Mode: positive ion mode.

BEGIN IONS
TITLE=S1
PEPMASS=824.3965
110.0730 8
120.0797 44 C8H10N+
129.1008 10
130.0666 8
136.0737 11 C6H8N4+•
159.0917 23 C10H11N2+
182.0824 13 C12H10N2+•
207.1129 100 C11H15N2O2+
212.1012 7
227.1041 9 C11H11N6+
233.1641 7 C14H21N2O+
235.1068 29 C12H15N2O3+
236.1111 7
244.0941 12 C10H10N7O+
310.1802 10 C20H24NO2+
315.1257 11 C7H19N6O8+
316.1418 7
536.2699 7
END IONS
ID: Tentative composition C44H54N7O9+. Retention time: 5.2 min.
Ranked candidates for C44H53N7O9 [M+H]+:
  CC(C)CC1NC(=O)C(Cc2ccccc2)NC(=O)C(Cc2c[nH]c3ccccc23)NC(=O)C(Cc2ccc(O)cc2)NC(=O)C(C)NC(=O)C(CCC(=O)O)N(C)C1=O (in silico) (0.06)
  CCC(C)C(NC(=O)C(N)Cc1c[nH]c2ccccc12)C(=O)NC(Cc1ccccc1)C(=O)NC(CC(=O)O)C(=O)N1CCCC1C(=O)NC(Cc1ccccc1)C(=O)O (0.04)
  none of these (0.90)

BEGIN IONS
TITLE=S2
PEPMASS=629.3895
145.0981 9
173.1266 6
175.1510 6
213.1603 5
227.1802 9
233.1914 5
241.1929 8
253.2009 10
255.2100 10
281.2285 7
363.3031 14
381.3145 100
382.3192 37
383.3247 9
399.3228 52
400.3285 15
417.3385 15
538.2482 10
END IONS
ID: The ion is C33H57O11+. This scan alone may not settle the call. Much of the strong signal is not assigned to this ion. Retention time: 4.9 min.

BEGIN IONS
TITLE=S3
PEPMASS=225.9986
109.0120 10
109.9871 2
122.0189 4
136.0221 57 C7H6NS+ (C2H2O2S lost)
137.0243 9
138.0201 5
152.9906 4
166.9856 22 C7H5NS2+•
179.9933 100 C8H6NS2+ (CH2O2 lost)
180.9963 10
181.9875 4
207.9858 6
END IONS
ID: Tentative composition C9H8NO2S2+. This spectrum alone may not be enough to confirm it. Retention time: 4.2 min.
Ranked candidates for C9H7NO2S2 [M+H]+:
  2-(1,3-benzothiazol-2-ylsulfanyl)acetic acid, O=C(O)CSc1nc2ccccc2s1 (0.52)
  none of these (0.48)

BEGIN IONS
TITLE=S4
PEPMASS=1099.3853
143.0808 52 C6H11N2O2+
144.0815 6
160.0420 36 C6H10NO2S+
165.0628 19
201.0591 7
333.0519 5
333.0858 20
376.0677 5
376.0985 14
377.1089 7
408.1218 100
409.1292 13
445.1687 8
518.1813 4
550.1273 5
550.1982 33
551.2003 8
785.0938 4 C34H29N2O16S2+
END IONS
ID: Tentative composition C48H63N10O16S2+. Retention time: 4.2 min.
Ranked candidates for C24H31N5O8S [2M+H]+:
  CCN1CCN(C(=O)NC(C(=O)NC(C(=O)OC)C2NC(C(=O)O)C(C)(C)S2)c2ccccc2)C(=O)C1=O (0.30)
  none of these (0.70)

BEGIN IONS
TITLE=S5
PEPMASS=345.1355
165.0692 19 C13H9+
166.0773 50 C13H10+•
167.0868 5
193.0745 2
201.0465 100 C13H10Cl+
202.0499 12
203.0439 26
204.0461 4
319.1392 2
END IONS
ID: [M+H]+ of C19H21ClN2O2, probably De(carboxymethoxy) cetirizine acetic acid, O=C(O)CN1CCN(C(c2ccccc2)c2ccc(Cl)cc2)CC1. Retention time: 4.5 min.
Ranked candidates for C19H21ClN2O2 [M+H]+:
  De(carboxymethoxy) cetirizine acetic acid, O=C(O)CN1CCN(C(c2ccccc2)c2ccc(Cl)cc2)CC1 (0.78)
  none of these (0.22)

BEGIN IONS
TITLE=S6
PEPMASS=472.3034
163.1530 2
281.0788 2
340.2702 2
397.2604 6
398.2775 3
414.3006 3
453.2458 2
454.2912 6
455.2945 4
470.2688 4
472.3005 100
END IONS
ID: Tentative composition C26H43NNaO5+. This scan alone may not settle the call. Retention time: 5.4 min.

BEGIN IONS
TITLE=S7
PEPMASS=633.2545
190.0834 6
205.0945 10
255.1073 12
271.1052 10
273.1220 7 C15H17N2O3+
281.1301 7
283.1080 6
284.1353 7
286.1298 6
299.1382 100 C17H19N2O3+
300.1434 27
301.1187 16
327.1307 10 C15H21NO7+•
399.1532 6 C21H23N2O6+
411.1543 6 C22H23N2O6+
427.1456 8 C17H23N4O9+
429.1656 11 C22H25N2O7+
633.2551 25 precursor
END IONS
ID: Tentative composition C33H37N4O9+. This spectrum alone may not be enough to confirm it. Retention time: 5.3 min.

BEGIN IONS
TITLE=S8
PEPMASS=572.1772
143.0803 11 C6H11N2O2+
160.0406 12
162.0565 6
165.0636 100 C6H10N2NaO2+
166.0630 7
182.0215 5
199.0488 5
210.0579 9 C10H12NO2S+
217.0463 11 C10H10NaO4+
271.0665 10 C9H11N4O6+
277.0976 7
298.0764 6
309.1176 6 C13H17N4O5+
312.0854 7
352.1245 97
353.1253 11
430.1041 71
431.1060 17
END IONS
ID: Tentatively CCN1CCN(C(=O)NC(C(=O)NC(C(=O)OC)C2NC(C(=O)O)C(C)(C)S2)c2ccccc2)C(=O)C1=O or a related isomer (C24H31N5O8S, [M+Na]+). Retention time: 4.2 min.
Ranked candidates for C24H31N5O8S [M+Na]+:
  CCN1CCN(C(=O)NC(C(=O)NC(C(=O)OC)C2NC(C(=O)O)C(C)(C)S2)c2ccccc2)C(=O)C1=O (0.55)
  none of these (0.45)

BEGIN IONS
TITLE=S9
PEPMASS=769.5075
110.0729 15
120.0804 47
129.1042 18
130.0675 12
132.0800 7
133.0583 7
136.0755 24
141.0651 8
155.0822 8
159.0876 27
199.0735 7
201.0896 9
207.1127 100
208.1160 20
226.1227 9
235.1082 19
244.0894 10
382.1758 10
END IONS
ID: By mass alone: 141.0651 C6H9N2O2+, 136.0755 C8H10NO+, 132.0800 C9H10N+, 120.0804 C8H10N+. Commonly read as 136.0755 (tyrosine immonium), 120.0804 (phenylalanine immonium), though other structures fit. Formula: undetermined. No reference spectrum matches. Retention time: 5.2 min.

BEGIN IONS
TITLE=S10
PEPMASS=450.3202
133.1007 23 C10H13+
135.1164 29 C10H15+
147.1165 27 C11H15+
149.1321 27 C11H17+
158.0804 27 C7H12NO3+
159.1164 25 C12H15+
161.1317 31 C12H17+
201.1631 32 C15H21+
211.1476 38 C16H19+
213.1626 24 C16H21+
215.1785 54 C16H23+
227.1781 23 C17H23+
229.1584 40 C16H21O+
229.1950 22 C17H25+
321.2574 66 C24H33+
339.2674 97 C24H35O+
414.2997 100 C26H40NO3+ (2 H2O lost)
415.3029 27
END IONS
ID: [M+H]+ of C26H43NO5, probably Glycoursodeoxycholic acid, CC(CCC(=O)NCC(=O)O)C1CCC2C3C(O)CC4CC(O)CCC4(C)C3CCC12C. Retention time: 5.4 min.
Ranked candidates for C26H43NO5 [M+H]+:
  Glycoursodeoxycholic acid, CC(CCC(=O)NCC(=O)O)C1CCC2C3C(O)CC4CC(O)CCC4(C)C3CCC12C (0.82)
  glycodeoxycholic acid, CC(CCC(=O)NCC(=O)O)C1CCC2C3CCC4CC(O)CCC4(C)C3CC(O)C12C (0.03)
  none of these (0.15)

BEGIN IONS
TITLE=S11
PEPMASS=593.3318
285.1596 2
343.1640 100 C19H23N2O4+
344.1713 92 C19H24N2O4+•
345.1761 17
346.1754 2
466.2333 3
467.2416 3
468.2480 15 C26H34N3O5+
469.2548 11 C26H35N3O5+•
470.2627 3
591.3180 8
593.3314 17 precursor
END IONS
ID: Ion C33H45N4O6+, likely [M+H]+ of C33H44N4O6; structure open. Retention time: 4.1 min.
Ranked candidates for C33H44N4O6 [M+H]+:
  CCC1=C(C)C(=O)NC1CC1=NC(=Cc2[nH]c(CC3NC(=O)C(CC)C3C)c(C)c2CCC(=O)O)C(CCC(=O)O)=C1C (in silico) (0.12)
  CCC=C(C)C(Cc1[nH]c(C=C2N=C(CC3NC(=O)C(C)=C3CC)C(C)=C2CCC(=O)O)c(CCC(=O)O)c1C)NC=O (0.04)
  none of these (0.84)

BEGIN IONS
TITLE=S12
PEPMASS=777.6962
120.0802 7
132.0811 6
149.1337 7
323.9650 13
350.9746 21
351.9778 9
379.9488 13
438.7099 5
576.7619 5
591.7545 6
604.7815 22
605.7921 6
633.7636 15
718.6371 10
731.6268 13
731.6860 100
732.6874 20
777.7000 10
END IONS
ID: The ion is C47H94NaO6+. Much of the strong signal is not assigned to this ion. Retention time: 4.7 min.

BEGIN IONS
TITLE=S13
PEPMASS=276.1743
115.0558 6
153.0711 8
190.0807 3
191.0860 21
192.0865 4
202.0744 6
203.0862 9
204.0925 11 C16H12+•
205.1000 23 C16H13+ (C4H9N lost)
206.1015 4
215.0860 78
216.0920 100 C17H12+•
217.0962 22
228.0898 4
229.1014 8
231.1159 19 C18H15+ (C2H7N lost)
232.1213 5
276.1731 10 precursor
END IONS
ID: Tentative composition C20H22N+. This spectrum alone may not be enough to confirm it. Retention time: 4.5 min.

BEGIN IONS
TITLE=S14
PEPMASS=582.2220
106.0645 100 C7H8N+
158.0806 27 C7H12NO3+
159.0771 11
160.0426 32 C6H10NO2S+
173.0708 13 C10H9N2O+
175.1065 11 C7H15N2O3+
178.0857 29 C10H12NO2+
201.0859 69 C8H13N2O4+
206.0803 23 C11H12NO3+
213.0664 9
223.1064 23 C11H15N2O3+
233.0910 10 C12H13N2O3+
259.0712 27
306.1432 25 C15H20N3O4+
333.0903 54
334.0933 11
365.1158 11 C17H21N2O5S+
382.1436 11
END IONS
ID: Tentative composition C25H36N5O9S+. Retention time: 4.2 min.

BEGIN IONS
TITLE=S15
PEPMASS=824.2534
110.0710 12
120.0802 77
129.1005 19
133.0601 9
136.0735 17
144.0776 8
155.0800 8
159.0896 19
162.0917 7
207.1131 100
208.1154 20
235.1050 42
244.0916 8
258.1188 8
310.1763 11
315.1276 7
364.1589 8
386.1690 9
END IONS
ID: By mass alone: 120.0802 C8H10N+, 110.0710 C5H8N3+. Commonly read as 120.0802 (phenylalanine immonium), though other structures fit. Formula: undetermined. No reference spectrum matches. Retention time: 5.2 min.

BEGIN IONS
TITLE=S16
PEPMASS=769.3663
103.0541 12 C8H7+
110.0720 17
115.0863 8 C5H11N2O+
120.0808 50 C8H10N+
129.0981 20
130.0651 7 C9H8N+
136.0770 17
159.0915 29 C10H11N2+
201.0849 9
207.1129 100 C11H15N2O2+
208.1181 22
212.0979 7
227.1004 7
235.1062 27 C12H15N2O3+
244.0944 7
310.1770 12 C16H20N7+
315.1340 8
355.1960 14 C16H27N4O5+
END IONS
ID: Tentative composition C40H49N8O8+. Retention time: 5.1 min.

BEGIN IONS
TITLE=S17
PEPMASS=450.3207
133.1008 28 C10H13+
147.1152 49
158.0784 36
159.1161 39 C12H15+
161.1314 48 C12H17+
163.1110 35 C11H15O+
173.1314 30 C13H17+
175.1481 33 C13H19+
177.1275 41 C12H17O+
189.1621 29
199.1442 31
201.1625 84 C15H21+
211.1496 34
215.1782 60 C16H23+
321.2561 94 C24H33+
339.2680 100 C24H35O+
340.2694 36
414.2981 53 C26H40NO3+ (2 H2O lost)
END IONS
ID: [M+H]+ of C26H43NO5, probably Glycoursodeoxycholic acid, CC(CCC(=O)NCC(=O)O)C1CCC2C3C(O)CC4CC(O)CCC4(C)C3CCC12C. Class: Steroids and steroid derivatives. Retention time: 4.8 min.
Ranked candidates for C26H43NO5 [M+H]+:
  Glycoursodeoxycholic acid, CC(CCC(=O)NCC(=O)O)C1CCC2C3C(O)CC4CC(O)CCC4(C)C3CCC12C (0.82)
  glycodeoxycholic acid, CC(CCC(=O)NCC(=O)O)C1CCC2C3CCC4CC(O)CCC4(C)C3CC(O)C12C (0.03)
  none of these (0.15)

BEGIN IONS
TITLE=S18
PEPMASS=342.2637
85.0289 32 C4H5O2+
127.0146 6
133.1042 5
135.1190 9
144.1045 21
163.1489 19
181.1061 8
181.1595 8
183.1775 6
215.0506 6
240.2311 100 C15H30NO+
241.2306 22
283.1923 9
342.2651 26 precursor
END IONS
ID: Tentative composition C19H36NO4+. This scan alone may not settle the call. Retention time: 5.2 min.

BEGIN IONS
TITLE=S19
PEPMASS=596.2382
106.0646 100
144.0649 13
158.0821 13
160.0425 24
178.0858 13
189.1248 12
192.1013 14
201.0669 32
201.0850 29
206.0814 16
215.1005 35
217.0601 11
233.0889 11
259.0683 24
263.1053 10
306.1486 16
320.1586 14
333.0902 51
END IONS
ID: By mass alone: 144.0649 C6H10NO3+, 106.0646 C7H8N+. Formula: undetermined. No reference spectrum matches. Retention time: 4.5 min.

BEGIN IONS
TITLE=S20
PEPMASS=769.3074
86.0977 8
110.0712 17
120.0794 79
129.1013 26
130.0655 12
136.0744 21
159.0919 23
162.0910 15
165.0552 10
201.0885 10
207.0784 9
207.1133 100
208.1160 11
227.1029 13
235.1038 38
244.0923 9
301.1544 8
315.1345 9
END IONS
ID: By mass alone: 110.0712 C5H8N3+. Commonly read as 110.0712 (histidine immonium), though other structures fit. Formula: undetermined. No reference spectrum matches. Retention time: 5.2 min.

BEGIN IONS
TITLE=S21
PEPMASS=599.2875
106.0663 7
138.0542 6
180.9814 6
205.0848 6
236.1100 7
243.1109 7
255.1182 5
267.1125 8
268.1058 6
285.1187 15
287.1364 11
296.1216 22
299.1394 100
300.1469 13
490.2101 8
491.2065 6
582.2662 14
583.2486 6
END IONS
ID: Ion C34H39N4O6+, likely [M+H]+ of C34H38N4O6; structure open. Retention time: 4.7 min.

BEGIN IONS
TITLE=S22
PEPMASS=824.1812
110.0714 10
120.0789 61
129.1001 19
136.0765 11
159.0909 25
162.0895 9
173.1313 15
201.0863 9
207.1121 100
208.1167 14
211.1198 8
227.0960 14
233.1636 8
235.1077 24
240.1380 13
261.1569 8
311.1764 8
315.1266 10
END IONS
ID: By mass alone: 173.1313 C13H17+, 159.0909 C10H11N2+. Commonly read as 159.0909 (tryptophan immonium), though other structures fit. Formula: undetermined. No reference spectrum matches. Retention time: 5.1 min.

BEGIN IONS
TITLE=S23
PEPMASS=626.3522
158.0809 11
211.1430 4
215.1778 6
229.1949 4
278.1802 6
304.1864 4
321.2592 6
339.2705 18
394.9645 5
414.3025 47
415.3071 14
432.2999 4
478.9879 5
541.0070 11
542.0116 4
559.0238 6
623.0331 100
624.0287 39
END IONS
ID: Ion C32H52NO11+, likely [M+H]+ of C32H51NO11; structure open. Much of the strong signal is not assigned to this ion. Retention time: 4.9 min.

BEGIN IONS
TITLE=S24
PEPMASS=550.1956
114.0354 8
132.0448 14 C8H6NO+
143.0803 100 C6H11N2O2+
144.0852 9
160.0423 91 C6H10NO2S+
161.0478 5
162.0367 5 C9H8NS+
173.0707 13 C10H9N2O+
178.0853 8 C10H12NO2+
201.0648 18
206.0777 8
213.0649 8
259.0684 20
305.0875 7 C13H13N4O5+
333.0895 28 C16H17N2O4S+
334.0936 5
376.0990 10 C22H18NO3S+
408.1252 13
END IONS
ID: Tentatively CCN1CCN(C(=O)NC(C(=O)NC(C(=O)OC)C2NC(C(=O)O)C(C)(C)S2)c2ccccc2)C(=O)C1=O or a related isomer (C24H31N5O8S, [M+H]+). Class: Carboxylic acids and derivatives. Retention time: 4.2 min.
Ranked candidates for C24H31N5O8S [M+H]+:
  CCN1CCN(C(=O)NC(C(=O)NC(C(=O)OC)C2NC(C(=O)O)C(C)(C)S2)c2ccccc2)C(=O)C1=O (0.63)
  none of these (0.37)

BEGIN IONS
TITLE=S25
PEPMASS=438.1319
104.0475 41
111.0167 40
114.0359 29 C5H8NS+
129.0283 17 C4H5N2O3+
143.0435 35
158.0407 21
160.0401 100
195.0738 19
200.0336 90
201.0390 18
229.0632 35
247.0721 17
254.0536 26
275.0675 30 C16H9N3O2+•
300.0596 37 C14H10N3O5+
374.0784 31 C17H16N3O5S+ (C2H8O2 lost)
406.1065 84 C18H20N3O6S+ (CH4O lost)
407.1093 19
END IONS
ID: Ion C19H24N3O7S+, likely [M+H]+ of C19H23N3O7S; structure open. Retention time: 4.8 min.

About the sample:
Organism or sample type: Homo sapiens
Mass spectrometer: maXis
Study design: Plasma from patients with Staphylococcus aureus infection was profiled by untargeted LC-MS/MS to find infection biomarkers.
Run details: material: plasma
Data set: S aureus infection biomarkers
Keywords: GNPS, Metabolomics, plasma, human
Accession: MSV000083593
